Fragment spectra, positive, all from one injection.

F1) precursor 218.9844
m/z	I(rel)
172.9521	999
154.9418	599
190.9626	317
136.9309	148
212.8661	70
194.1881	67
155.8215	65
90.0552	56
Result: Likely inorganic or metal-containing ion. It comes off at 60 s.

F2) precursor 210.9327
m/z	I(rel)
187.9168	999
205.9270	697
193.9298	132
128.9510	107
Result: Likely inorganic or metal-containing ion. It comes off at 67 s.

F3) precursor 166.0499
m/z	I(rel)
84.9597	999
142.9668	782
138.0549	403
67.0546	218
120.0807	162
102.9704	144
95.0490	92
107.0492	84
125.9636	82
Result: Tentative composition C8H8NO3+. The call may need more than this one scan. Much of the strong signal is not assigned to this ion. It comes off at 71 s.

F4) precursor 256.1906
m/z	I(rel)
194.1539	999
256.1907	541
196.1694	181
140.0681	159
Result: Neutral losses: C2H4O2 to 196.1694. Tentative formulas, best first: C14H26NO3+, score 0.94. The first would be C14H25NO3 as [M+H]+. Under C14H26NO3+: peaks explained: 196.1694 C12H22NO+, 194.1539 C12H20NO+. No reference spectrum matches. It comes off at 120 s.

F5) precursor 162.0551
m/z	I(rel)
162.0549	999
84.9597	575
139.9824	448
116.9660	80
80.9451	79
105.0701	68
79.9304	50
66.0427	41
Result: Tentative composition C9H8NO2+. This scan alone may not settle the call. Much of the strong signal is not assigned to this ion. It comes off at 124 s.

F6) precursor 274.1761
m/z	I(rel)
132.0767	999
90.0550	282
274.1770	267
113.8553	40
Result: Fragments with one fitting formula: 90.0550 C3H8NO2+. Tentative formulas, best first: C12H24N3O4+, score 0.39. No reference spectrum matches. It comes off at 124 s.

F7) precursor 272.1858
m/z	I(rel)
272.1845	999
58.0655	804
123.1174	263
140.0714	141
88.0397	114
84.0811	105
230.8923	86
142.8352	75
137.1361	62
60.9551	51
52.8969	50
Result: Tentative composition C14H26NO4+. This scan alone may not settle the call. It comes off at 129 s.
Peak formulas, by exact mass: 58.0655: C3H8N+ | 84.0811: C5H10N+ | 88.0397: C3H6NO2+ | 123.1174: C9H15+ | 140.0714: C7H10NO2+ | 272.1845: C14H26NO4+ precursor

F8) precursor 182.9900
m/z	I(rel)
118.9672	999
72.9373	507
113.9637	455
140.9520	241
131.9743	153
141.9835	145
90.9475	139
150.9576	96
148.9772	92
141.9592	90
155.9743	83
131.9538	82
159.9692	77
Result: Likely inorganic or metal-containing ion. It comes off at 130 s.

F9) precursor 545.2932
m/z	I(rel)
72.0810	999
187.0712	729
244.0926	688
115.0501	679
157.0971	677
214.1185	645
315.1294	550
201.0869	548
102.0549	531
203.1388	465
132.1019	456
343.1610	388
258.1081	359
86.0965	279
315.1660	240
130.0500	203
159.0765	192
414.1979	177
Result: C23H41N6O9+; most likely C23H40N6O9 as [M+H]+. No structure assigned. It comes off at 133 s.
Peak formulas, by exact mass: 72.0810: C4H10N+ | 86.0965: C5H12N+ | 102.0549: C4H8NO2+ | 115.0501: C4H7N2O2+ | 130.0500: C5H8NO3+ | 132.1019: C6H14NO2+ | 157.0971: C7H13N2O2+ | 159.0765: C6H11N2O3+ | 187.0712: C7H11N2O4+ | 201.0869: C8H13N2O4+ | 203.1388: C9H19N2O3+ | 214.1185: C9H16N3O3+ | 244.0926: C9H14N3O5+ | 258.1081: C10H16N3O5+ | 315.1294: C12H19N4O6+ | 343.1610: C14H23N4O6+ | 414.1979: C17H28N5O7+

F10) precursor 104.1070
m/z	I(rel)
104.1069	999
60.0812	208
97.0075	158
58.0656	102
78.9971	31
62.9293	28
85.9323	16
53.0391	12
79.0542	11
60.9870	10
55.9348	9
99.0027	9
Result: Likely Choline, C[N+](C)(C)CCO (C5H14NO, [M]+). It comes off at 137 s.
Chance of each structure for C5H14NO [M]+: Choline, C[N+](C)(C)CCO (0.74) | other (0.26)
Peak formulas, by exact mass: 53.0391: C4H5+ (CH9NO lost) | 58.0656: C3H8N+ dimethyliminium | 60.0812: C3H10N+ protonated trimethylamine | 104.1069: C5H14NO+ precursor

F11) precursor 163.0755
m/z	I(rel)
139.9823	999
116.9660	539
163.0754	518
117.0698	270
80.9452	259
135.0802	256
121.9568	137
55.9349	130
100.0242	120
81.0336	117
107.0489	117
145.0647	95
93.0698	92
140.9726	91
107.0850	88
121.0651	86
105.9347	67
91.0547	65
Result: The ion is C10H11O2+. This scan alone may not settle the call. Much of the strong signal is not assigned to this ion. It comes off at 137 s.

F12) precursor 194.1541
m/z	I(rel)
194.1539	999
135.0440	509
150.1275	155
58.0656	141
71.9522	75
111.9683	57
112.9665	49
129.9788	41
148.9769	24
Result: Tentative composition C12H20NO+. The call may need more than this one scan. It comes off at 141 s.

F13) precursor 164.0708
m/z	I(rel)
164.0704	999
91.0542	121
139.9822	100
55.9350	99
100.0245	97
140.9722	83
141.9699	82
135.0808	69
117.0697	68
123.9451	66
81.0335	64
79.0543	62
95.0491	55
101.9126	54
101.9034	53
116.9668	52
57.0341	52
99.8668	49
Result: Tentative composition C9H10NO2+. This scan alone may not settle the call. It comes off at 141 s.

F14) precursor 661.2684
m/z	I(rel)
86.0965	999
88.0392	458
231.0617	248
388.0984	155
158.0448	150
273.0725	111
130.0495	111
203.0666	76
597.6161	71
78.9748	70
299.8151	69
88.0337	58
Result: C26H41N6O14+; most likely C26H40N6O14 as [M+H]+. No structure assigned. This scan alone may not settle the call. It comes off at 143 s.
Chance of each structure for C26H40N6O14 [M+H]+: CCC(C)C(NC(=O)C(CC(=O)O)NC(=O)C(CC(=O)O)NC(=O)C(CC(=O)O)NC(C)=O)C(=O)NC(C)C(=O)NC(C)C(=O)O (in silico) (0.14) | other (0.86)
Peak formulas, by exact mass: 86.0965: C5H12N+ | 88.0392: C3H6NO2+ | 130.0495: C5H8NO3+ | 158.0448: C6H8NO4+ | 388.0984: C14H18N3O10+

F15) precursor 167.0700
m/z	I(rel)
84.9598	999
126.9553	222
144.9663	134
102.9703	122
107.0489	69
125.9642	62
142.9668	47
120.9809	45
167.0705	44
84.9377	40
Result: Probably not a sample metabolite as such: calcium adduct ion, CaC3H15N2O3+. It comes off at 145 s.

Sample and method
Sample origin: Mus musculus
Acquired on: Q Exactive
Preparation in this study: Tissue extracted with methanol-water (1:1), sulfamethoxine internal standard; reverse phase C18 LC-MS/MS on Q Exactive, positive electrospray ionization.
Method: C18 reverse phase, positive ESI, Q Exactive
Material: kidney
Sex: female
Extract: methanol-water (1:1)
Dataset: ABX 3D Mouse Plates 17-21
Tags: Antibiotics, mouse models
Accession: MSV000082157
